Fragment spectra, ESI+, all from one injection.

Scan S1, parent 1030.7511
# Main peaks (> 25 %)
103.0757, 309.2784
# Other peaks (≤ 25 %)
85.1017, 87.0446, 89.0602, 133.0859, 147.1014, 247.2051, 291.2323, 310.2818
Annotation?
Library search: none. No formula scored well. Fragments with one fitting formula: 89.0602 C4H9O2+, 87.0446 C4H7O2+. Eluted at 10.5 min.

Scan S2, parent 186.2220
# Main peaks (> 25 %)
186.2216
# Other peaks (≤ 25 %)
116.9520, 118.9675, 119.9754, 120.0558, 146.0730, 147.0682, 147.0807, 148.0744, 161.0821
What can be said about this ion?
Ion formula probably C12H28N+. May be an in-source fragment. Eluted at 10.6 min.

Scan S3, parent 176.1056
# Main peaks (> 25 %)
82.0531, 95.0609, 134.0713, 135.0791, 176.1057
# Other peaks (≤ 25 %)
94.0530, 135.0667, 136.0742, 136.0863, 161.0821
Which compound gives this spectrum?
Ion formula probably C11H14NO+. This scan alone may not settle the call. Eluted at 10.8 min.
Annotated peaks: 176.1057: C11H14NO+ precursor; 135.0791: C9H11O+ loss of C2H3N

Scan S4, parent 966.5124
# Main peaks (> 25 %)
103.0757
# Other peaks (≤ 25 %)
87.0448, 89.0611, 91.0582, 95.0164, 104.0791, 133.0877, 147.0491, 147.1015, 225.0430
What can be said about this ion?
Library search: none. No formula scored well. Fragments with one fitting formula: 89.0611 C4H9O2+, 87.0448 C4H7O2+. Eluted at 10.7 min.

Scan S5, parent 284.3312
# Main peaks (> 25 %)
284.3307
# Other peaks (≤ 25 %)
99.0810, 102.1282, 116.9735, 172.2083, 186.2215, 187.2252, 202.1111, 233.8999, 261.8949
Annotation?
Ion formula probably C19H42N+. This scan alone may not settle the call. Eluted at 10.5 min.
Annotated peaks: 284.3307: C19H42N+ precursor; 186.2215: C12H28N+ loss of C7H14; 172.2083: C11H26N+; 102.1282: C6H16N+

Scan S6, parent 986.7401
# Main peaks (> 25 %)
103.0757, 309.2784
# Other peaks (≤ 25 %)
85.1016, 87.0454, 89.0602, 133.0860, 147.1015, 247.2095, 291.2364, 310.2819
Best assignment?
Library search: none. No formula scored well. Fragments with one fitting formula: 89.0602 C4H9O2+, 87.0454 C4H7O2+. Eluted at 10.5 min.

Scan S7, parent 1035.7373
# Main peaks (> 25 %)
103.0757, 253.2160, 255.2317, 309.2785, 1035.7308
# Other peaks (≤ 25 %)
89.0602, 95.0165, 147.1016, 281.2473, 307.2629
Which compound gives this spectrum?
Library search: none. No formula scored well. Fragments with one fitting formula: 89.0602 C4H9O2+. Eluted at 10.5 min.

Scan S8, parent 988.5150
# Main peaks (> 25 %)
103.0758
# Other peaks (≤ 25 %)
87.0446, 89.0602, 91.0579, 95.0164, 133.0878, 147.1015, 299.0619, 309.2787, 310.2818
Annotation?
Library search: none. No formula scored well. Fragments with one fitting formula: 89.0602 C4H9O2+, 87.0446 C4H7O2+. Eluted at 10.7 min.

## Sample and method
Sample origin: Homo sapiens
Instrument: Q Exactive
Study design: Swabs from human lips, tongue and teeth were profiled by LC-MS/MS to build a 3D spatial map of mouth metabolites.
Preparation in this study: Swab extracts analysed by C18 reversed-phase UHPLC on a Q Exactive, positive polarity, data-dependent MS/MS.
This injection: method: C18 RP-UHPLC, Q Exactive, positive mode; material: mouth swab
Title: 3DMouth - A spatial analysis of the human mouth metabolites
